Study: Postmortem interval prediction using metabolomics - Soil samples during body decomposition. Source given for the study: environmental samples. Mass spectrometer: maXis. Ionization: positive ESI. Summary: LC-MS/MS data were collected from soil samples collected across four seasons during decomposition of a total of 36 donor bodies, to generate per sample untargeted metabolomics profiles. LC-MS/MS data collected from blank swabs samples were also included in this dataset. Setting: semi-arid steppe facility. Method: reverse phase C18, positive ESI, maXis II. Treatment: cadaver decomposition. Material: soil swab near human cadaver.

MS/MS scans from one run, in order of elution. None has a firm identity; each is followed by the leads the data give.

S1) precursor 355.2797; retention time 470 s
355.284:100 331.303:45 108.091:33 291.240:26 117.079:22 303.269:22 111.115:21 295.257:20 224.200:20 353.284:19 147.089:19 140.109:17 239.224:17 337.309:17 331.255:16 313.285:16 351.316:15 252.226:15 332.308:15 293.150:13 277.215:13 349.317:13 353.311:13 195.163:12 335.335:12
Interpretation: Best ion formula, uncertain: C21H39O4+. A better scan would help confirm this. Much of the strong signal is not assigned to this ion.

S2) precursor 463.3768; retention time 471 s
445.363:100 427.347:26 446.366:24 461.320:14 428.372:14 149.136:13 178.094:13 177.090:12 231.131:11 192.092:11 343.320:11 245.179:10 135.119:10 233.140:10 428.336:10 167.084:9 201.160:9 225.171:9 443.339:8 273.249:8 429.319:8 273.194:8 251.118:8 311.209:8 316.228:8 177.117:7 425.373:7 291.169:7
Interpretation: Best ion formula, uncertain: C29H51O4+. A better scan would help confirm this.

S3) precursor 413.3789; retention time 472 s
413.378:100[precursor] 395.368:63[C29H47+] 396.374:13 201.164:10[C15H21+] 411.349:9 247.241:7[C18H31+] 159.121:6 397.369:6 159.106:6 97.100:5[C7H13+] 411.313:5 139.144:5 313.290:5[C23H37+] 261.264:5 265.015:4 173.127:4 111.119:4[C8H15+] 247.213:4 395.304:4 193.153:4 396.327:4 219.179:4 354.333:4 145.101:4[C11H13+] 245.225:4[C18H29+] 231.187:3 283.228:3 175.138:3
Interpretation: Best ion formula, uncertain: C29H49O+. Confidence 0.54.

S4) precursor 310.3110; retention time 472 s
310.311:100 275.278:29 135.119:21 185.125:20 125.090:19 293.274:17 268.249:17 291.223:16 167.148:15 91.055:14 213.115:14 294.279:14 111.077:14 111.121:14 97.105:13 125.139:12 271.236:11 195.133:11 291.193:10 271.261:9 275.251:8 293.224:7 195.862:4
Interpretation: Best ion formula, uncertain: C20H40NO+. A better scan would help confirm this. Much of the strong signal is not assigned to this ion.

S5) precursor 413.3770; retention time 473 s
413.374:100[precursor] 395.365:47[C29H47+] 396.373:19 255.216:10 159.120:8 187.140:7 173.133:7[C13H17+] 411.360:6 177.125:6 213.165:6[C16H21+] 259.203:5[C18H27O+] 241.198:5 227.178:5[C17H23+] 191.134:5 219.200:5 105.070:5[C8H9+] 201.160:5 394.337:5 297.259:5[C22H33+] 231.180:4 261.257:4[C19H33+] 157.060:4 411.334:4 367.355:4 165.116:4 161.118:4 243.216:4 397.365:3
Interpretation: Best ion formula, uncertain: C29H49O+. Confidence 0.81.

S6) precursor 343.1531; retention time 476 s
163.075:100[C10H11O2+] 105.031:23 164.080:12 282.267:6 183.098:6 145.061:6 123.043:5[C7H7O2+] 301.081:5 341.243:4 105.015:4 341.185:4 324.284:3
Interpretation: [M+H]+ of C20H22O5, probably Di(propylene glycol) dibenzoate, CC(COCC(C)OC(=O)c1ccccc1)OC(=O)c1ccccc1. A better scan would help confirm this. Confidence 0.76.
Structure candidates for C20H22O5 [M+H]+, most likely first: Di(propylene glycol) dibenzoate, CC(COCC(C)OC(=O)c1ccccc1)OC(=O)c1ccccc1: 0.76; 2-(2-benzoyloxypropoxy)propyl benzoate, CC(COC(=O)c1ccccc1)OCC(C)OC(=O)c1ccccc1: 0.05; 3-(3-benzoyloxypropoxy)propyl benzoate, O=C(OCCCOCCCOC(=O)c1ccccc1)c1ccccc1: 0.03; something else: 0.16

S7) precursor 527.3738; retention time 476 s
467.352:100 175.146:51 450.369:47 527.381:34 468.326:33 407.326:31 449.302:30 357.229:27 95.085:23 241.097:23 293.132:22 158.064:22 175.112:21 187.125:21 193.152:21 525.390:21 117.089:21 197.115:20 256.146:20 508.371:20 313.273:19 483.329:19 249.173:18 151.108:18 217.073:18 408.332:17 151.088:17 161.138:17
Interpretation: Best ion formula, uncertain: C33H51O5+. A better scan would help confirm this.

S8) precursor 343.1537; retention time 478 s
163.074:100[C10H11O2+] 164.072:30 105.032:14[C7H5O+ benzoyl] 129.127:13[C8H17O+] 163.042:13 341.305:13 195.210:10 283.276:10 309.154:10 341.346:8 301.062:8 324.256:8 341.220:8 209.155:6 323.274:6
Interpretation: [M+H]+ of C20H22O5, probably Di(propylene glycol) dibenzoate, CC(COCC(C)OC(=O)c1ccccc1)OC(=O)c1ccccc1. A better scan would help confirm this. Confidence 0.76.
Structure candidates for C20H22O5 [M+H]+, most likely first: Di(propylene glycol) dibenzoate, CC(COCC(C)OC(=O)c1ccccc1)OC(=O)c1ccccc1: 0.76; 2-(2-benzoyloxypropoxy)propyl benzoate, CC(COC(=O)c1ccccc1)OCC(C)OC(=O)c1ccccc1: 0.05; 3-(3-benzoyloxypropoxy)propyl benzoate, O=C(OCCCOCCCOC(=O)c1ccccc1)c1ccccc1: 0.03; something else: 0.16

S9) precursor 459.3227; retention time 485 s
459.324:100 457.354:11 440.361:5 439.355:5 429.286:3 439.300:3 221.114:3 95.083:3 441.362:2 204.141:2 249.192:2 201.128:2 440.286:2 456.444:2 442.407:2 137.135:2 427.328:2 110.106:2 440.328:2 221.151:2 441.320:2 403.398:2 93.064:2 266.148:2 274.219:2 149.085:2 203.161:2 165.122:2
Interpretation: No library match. No formula scored well. Small ions: 165.122 C6H17N2O3+.

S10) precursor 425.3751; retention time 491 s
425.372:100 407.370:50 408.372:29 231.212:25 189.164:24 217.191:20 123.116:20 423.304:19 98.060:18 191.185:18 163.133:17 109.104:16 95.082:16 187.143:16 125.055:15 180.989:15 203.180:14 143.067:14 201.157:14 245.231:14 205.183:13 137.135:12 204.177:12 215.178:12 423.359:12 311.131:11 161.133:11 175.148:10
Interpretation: The ion is C30H49O+.

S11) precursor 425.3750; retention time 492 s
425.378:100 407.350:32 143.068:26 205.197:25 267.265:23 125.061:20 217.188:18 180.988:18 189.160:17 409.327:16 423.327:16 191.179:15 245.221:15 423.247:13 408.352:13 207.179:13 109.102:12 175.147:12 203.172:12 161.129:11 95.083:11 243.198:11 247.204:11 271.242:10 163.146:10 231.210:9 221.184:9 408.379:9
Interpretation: The ion is C30H49O+. A better scan would help confirm this. Much of the strong signal is not assigned to this ion.

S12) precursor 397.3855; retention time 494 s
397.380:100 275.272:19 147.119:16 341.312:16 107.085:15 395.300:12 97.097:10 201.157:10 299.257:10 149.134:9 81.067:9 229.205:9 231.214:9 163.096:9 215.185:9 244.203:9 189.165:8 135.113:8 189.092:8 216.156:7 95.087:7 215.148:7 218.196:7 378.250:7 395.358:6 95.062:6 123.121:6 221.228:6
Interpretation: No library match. No formula scored well. Small ions: 149.134 C11H17+, 95.087 C7H11+.

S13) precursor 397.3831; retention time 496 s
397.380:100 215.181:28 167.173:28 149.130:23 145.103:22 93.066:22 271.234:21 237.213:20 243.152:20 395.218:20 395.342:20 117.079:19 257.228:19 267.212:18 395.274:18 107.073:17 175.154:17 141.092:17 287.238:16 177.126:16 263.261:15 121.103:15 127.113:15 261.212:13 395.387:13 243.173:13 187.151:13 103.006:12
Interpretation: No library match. No formula scored well. Small ions: 127.113 C8H15O+, 121.103 C9H13+.

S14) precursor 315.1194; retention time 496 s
149.058:100[C9H9O2+] 313.261:22 105.033:21[C7H5O+ benzoyl] 256.271:20 313.226:18 150.054:17 91.053:17[C7H7+] 173.128:11
Interpretation: [M+H]+ of C18H18O5, probably Diethylene glycol dibenzoate, O=C(OCCOCCOC(=O)c1ccccc1)c1ccccc1. Confidence 0.71.
Structure candidates for C18H18O5 [M+H]+, most likely first: Diethylene glycol dibenzoate, O=C(OCCOCCOC(=O)c1ccccc1)c1ccccc1: 0.71; something else: 0.29

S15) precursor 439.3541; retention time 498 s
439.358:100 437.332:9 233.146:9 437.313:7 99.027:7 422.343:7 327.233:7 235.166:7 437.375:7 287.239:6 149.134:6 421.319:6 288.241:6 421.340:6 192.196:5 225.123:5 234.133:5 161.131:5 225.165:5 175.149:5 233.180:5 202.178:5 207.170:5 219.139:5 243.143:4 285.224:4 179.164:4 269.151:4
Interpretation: Best ion formula, uncertain: C30H47O2+. A better scan would help confirm this.
